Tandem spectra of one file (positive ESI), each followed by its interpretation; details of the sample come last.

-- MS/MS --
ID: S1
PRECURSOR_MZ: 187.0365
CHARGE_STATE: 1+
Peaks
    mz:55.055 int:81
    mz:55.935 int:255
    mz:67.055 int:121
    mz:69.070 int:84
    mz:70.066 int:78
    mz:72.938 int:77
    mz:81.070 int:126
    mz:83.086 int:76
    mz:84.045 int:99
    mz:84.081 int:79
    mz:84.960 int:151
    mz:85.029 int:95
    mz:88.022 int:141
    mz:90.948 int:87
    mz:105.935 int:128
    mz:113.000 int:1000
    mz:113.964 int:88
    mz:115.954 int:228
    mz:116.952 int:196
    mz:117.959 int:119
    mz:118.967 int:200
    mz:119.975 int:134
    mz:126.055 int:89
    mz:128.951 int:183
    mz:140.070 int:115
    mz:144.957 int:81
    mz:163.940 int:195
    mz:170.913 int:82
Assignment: Best ion formula, uncertain: C9H8NaO3+. Another ion of the same compound would help confirm this. Some main peaks are unassigned, so the spectrum may be mixed. Retention 32 s.

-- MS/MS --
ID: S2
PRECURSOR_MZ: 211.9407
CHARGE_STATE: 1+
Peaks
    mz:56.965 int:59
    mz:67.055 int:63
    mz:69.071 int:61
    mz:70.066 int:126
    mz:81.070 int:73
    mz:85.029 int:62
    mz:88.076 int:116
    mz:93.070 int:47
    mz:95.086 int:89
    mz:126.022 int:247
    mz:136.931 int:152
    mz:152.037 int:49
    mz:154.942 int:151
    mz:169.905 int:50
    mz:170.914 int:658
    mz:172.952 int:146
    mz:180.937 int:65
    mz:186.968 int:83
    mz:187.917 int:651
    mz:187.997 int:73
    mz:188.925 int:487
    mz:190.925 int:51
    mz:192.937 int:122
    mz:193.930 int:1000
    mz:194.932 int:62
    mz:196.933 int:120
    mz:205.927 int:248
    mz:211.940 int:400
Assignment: Neutral losses: H2O to 193.930. No confident formula. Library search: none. Retention 32 s.

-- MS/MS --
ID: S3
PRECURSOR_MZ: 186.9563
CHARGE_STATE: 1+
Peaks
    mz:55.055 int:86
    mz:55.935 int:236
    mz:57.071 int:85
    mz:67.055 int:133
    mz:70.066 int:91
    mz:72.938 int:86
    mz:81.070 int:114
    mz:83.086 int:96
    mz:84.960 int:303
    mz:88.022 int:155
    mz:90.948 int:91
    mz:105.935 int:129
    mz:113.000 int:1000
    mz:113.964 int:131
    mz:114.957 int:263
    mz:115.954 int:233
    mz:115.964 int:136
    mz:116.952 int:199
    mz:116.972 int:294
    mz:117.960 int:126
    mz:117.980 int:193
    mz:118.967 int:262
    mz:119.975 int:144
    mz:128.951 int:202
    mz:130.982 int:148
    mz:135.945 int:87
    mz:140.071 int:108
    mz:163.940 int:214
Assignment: Likely inorganic or metal-containing ion. (p = 0.80). Retention 33 s.

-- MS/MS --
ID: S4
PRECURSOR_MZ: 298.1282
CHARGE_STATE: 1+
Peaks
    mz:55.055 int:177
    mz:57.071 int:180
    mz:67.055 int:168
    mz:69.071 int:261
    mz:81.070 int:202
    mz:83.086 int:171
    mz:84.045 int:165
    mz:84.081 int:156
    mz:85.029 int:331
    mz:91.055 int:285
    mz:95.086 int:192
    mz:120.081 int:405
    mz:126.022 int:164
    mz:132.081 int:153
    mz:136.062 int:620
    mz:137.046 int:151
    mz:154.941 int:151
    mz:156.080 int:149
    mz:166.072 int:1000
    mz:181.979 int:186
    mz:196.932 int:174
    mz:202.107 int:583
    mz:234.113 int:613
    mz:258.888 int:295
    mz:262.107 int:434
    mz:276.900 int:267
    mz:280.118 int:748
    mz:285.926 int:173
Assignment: C14H20NO6+; most likely C14H19NO6 as [M+H]+. No structure assigned. This scan alone may not settle the call. (p = 0.90). Retention 33 s.
Ranked candidates for C14H19NO6 [M+H]+: O=C(O)C(Cc1ccccc1)NCC(=O)C(O)C(O)CO, p=0.16; O=C(O)C(Cc1ccccc1)NCC1(O)OCC(O)C1O, p=0.12; none of these, p=0.72
Peak formulas, by exact mass: m/z 280.118 C14H18NO5+ (H2O lost); m/z 262.107 C14H16NO4+ (2 H2O lost); m/z 234.113 C13H16NO3+ (CH2O2 + H2O lost); m/z 202.107 C9H16NO4+ (C5H4O2 lost); m/z 166.072 C5H12NO5+ (C9H8O lost); m/z 156.080 C11H10N+ (C3H10O6 lost); m/z 137.046 C4H9O5+ (C10H11NO lost); m/z 132.081 C9H10N+ (C5H10O6 lost); m/z 120.081 C8H10N+ (C6H10O6 lost); m/z 95.086 C7H11+; m/z 91.055 C7H7+; m/z 85.029 C4H5O2+; m/z 84.081 C5H10N+; m/z 84.045 C4H6NO+; m/z 83.086 C6H11+; m/z 81.070 C6H9+; m/z 69.071 C5H9+; m/z 67.055 C5H7+; m/z 57.071 C4H9+; m/z 55.055 C4H7+

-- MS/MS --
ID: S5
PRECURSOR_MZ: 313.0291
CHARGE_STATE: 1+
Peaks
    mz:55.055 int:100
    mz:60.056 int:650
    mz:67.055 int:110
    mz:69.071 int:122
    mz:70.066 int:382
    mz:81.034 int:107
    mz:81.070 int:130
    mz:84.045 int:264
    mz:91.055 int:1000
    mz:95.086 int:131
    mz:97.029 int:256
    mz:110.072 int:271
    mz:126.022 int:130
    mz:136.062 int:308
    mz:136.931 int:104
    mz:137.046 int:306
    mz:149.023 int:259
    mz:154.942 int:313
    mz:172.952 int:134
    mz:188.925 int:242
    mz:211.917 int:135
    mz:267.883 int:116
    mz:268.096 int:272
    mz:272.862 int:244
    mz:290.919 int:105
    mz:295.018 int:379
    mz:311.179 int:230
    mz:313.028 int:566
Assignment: Low-mass fragments fit 110.072 C5H8N3+, 97.029 C5H5O2+, 95.086 C7H11+, 91.055 C7H7+, 84.045 C4H6NO+, 81.070 C6H9+, 81.034 C5H5O+, 70.066 C4H8N+, 69.071 C5H9+, 67.055 C5H7+, 55.055 C4H7+. Commonly read as 110.072 (histidine immonium), 91.055 (benzyl or tropylium), 84.045 (glutamate or glutamine fragment), though other structures fit. Tentative formulas, best first: C11H14BrN4O2+, score 0.11. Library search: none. Retention 33 s.

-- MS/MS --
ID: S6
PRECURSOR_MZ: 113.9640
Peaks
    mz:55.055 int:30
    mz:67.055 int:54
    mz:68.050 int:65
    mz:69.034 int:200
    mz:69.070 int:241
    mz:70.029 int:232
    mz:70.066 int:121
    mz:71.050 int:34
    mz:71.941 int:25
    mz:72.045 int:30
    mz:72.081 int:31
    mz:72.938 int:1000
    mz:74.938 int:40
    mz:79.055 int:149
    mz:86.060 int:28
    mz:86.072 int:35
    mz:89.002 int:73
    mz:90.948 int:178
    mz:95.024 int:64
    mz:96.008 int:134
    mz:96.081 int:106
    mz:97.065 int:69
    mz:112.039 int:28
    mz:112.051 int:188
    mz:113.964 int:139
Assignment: No confident formula. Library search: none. Retention 33 s.

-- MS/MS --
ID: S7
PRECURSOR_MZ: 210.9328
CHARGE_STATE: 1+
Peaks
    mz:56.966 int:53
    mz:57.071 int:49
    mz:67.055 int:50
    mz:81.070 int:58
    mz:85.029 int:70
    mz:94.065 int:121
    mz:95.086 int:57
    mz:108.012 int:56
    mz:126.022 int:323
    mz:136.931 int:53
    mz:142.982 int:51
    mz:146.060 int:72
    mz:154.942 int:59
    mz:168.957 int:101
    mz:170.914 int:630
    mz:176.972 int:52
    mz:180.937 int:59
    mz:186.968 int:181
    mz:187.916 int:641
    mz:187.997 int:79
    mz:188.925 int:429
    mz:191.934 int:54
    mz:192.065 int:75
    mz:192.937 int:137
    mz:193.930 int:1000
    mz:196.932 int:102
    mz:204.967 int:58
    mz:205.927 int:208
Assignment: No confident formula. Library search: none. Retention 34 s.

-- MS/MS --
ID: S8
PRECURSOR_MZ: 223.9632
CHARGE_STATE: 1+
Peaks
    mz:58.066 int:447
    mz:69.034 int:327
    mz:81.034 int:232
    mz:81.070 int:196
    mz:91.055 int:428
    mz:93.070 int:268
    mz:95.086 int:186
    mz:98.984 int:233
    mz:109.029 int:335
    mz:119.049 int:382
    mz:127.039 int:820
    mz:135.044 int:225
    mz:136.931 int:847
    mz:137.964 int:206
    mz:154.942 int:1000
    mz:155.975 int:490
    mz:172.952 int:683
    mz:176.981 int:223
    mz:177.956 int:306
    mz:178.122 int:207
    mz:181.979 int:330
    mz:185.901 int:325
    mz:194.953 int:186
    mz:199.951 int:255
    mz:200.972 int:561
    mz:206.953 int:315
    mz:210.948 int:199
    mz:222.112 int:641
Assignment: Neutral losses: C3H2O3 to 137.964. No confident formula. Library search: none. Retention 34 s.

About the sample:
Instrument: Q Exactive
Preparation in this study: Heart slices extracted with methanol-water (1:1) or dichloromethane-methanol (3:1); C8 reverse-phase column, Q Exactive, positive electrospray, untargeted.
Method: C8 column, positive mode, Q Exactive
Run type: pooled QC
Project: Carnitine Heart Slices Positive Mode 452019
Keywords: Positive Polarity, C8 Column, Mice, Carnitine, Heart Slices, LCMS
